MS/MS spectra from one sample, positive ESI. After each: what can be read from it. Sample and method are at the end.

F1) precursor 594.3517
86.096 18 C5H12N+
104.107 100 C5H14NO+
146.982 17 C2H5NaO4P+
184.073 19
535.280 21 C27H45NaO7P+ (C3H9N lost)
ID: Tentatively the lipid LPC 22:4 (C30H54NO7P, [M+Na]+). Estimated probability 0.62. Observed at 6.5 min.

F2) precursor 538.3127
81.070 4 C6H9+
83.086 4 C6H11+
86.096 8 C5H12N+
175.060 4 C7H11O5+
184.073 100 C5H15NO4P+
206.931 5
266.285 17 C18H36N+
353.307 6
364.260 31 C18H39NO4P+ (C7H10O5 lost)
397.295 9 C23H41O5+ (C2H8NO4P lost)
482.359 5
515.553 5
ID: Ion formula probably C25H49NO9P+. Class: Glycerophospholipids. Estimated probability 0.61. Observed at 6.5 min.

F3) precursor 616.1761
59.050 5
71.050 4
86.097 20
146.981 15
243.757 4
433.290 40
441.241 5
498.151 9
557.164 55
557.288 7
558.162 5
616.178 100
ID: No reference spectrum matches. No confident formula. Low-mass fragments fit 86.097 C5H12N+, 71.050 C4H7O+, 59.050 C3H7O+. Often a marker: 86.097 (leucine or isoleucine immonium); isomers are possible. Observed at 6.5 min.

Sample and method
Source: Mus musculus
Acquired on: Q Exactive
Preparation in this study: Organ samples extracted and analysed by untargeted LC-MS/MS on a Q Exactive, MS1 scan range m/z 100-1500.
Sample metadata: sex: female; material: lung
Project: ABX 3D Mouse Plates 22-28
Tags: 3DMouse
Repository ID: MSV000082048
